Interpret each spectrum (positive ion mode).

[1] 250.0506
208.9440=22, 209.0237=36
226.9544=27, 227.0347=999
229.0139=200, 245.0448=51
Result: Likely metal adduct ion. Confidence 0.74. It comes off at 65 s.

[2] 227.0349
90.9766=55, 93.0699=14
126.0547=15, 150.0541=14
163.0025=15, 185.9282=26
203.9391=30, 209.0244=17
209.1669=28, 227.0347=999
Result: Formula: undetermined. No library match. It comes off at 65 s.

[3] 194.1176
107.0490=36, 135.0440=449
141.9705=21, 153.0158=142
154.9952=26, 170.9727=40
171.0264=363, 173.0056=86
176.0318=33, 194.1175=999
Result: Fragments with one fitting formula: 107.0490 C7H7O+. Formula: undetermined. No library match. It comes off at 65 s.

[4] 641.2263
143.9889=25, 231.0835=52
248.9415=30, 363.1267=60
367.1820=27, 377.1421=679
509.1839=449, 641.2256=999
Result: Formula: undetermined. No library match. It comes off at 68 s.

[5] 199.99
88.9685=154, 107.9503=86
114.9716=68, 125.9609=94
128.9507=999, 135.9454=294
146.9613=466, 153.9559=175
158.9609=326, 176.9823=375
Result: Likely inorganic or metal-containing ion. Confidence 0.80. It comes off at 68 s.

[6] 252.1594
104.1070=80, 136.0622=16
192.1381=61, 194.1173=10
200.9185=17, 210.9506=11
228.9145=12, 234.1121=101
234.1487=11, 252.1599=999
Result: Fragments with one fitting formula: 104.1070 C5H14NO+. Commonly read as 104.1070 (choline), though other structures fit. Formula: undetermined. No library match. It comes off at 74 s.

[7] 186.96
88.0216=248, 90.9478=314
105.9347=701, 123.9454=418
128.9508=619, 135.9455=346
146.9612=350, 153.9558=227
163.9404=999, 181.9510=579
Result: Likely inorganic or metal-containing ion. Confidence 0.80. It comes off at 77 s.

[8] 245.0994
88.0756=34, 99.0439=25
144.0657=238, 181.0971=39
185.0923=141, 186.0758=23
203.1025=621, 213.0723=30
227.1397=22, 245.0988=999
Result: Fragments with one fitting formula: 88.0756 C4H10NO+. Formula: undetermined. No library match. It comes off at 87 s.

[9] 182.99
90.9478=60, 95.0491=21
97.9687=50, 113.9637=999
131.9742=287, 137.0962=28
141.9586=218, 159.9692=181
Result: Likely inorganic or metal-containing ion. Confidence 0.80. It comes off at 88 s.

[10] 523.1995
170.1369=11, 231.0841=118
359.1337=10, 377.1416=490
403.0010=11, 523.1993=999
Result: Formula: undetermined. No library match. It comes off at 88 s.

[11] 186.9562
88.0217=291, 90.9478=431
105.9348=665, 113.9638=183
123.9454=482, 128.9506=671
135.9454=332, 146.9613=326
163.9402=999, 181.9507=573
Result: Likely inorganic or metal-containing ion. Confidence 0.80. It comes off at 89 s.

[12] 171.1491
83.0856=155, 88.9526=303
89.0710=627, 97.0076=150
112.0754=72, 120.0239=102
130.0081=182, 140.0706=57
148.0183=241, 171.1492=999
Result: Fragments with one fitting formula: 89.0710 C3H9N2O+, 83.0856 C6H11+. Formula: undetermined. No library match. It comes off at 90 s.

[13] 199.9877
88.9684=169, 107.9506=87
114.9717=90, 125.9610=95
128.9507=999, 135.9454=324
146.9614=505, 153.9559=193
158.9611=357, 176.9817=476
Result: Likely inorganic or metal-containing ion. Confidence 0.80. It comes off at 92 s.

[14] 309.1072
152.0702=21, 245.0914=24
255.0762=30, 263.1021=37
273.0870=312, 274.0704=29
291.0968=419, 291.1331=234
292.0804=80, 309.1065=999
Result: Formula: undetermined. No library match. It comes off at 92 s.

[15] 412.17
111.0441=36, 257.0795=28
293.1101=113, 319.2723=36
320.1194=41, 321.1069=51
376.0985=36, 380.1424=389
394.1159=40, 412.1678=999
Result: Fragments with one fitting formula: 111.0441 C6H7O2+. Formula: undetermined. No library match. It comes off at 93 s.

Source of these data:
Source given for the study: environmental samples
Instrument: Q Exactive
Study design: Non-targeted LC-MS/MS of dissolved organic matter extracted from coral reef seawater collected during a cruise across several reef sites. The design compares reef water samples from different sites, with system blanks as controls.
This injection: material: coral reef seawater dissolved organic matter; extract: PPL solid phase extraction; setting: coral reef
Study: Coral Reef DOM - HRAMP
MassIVE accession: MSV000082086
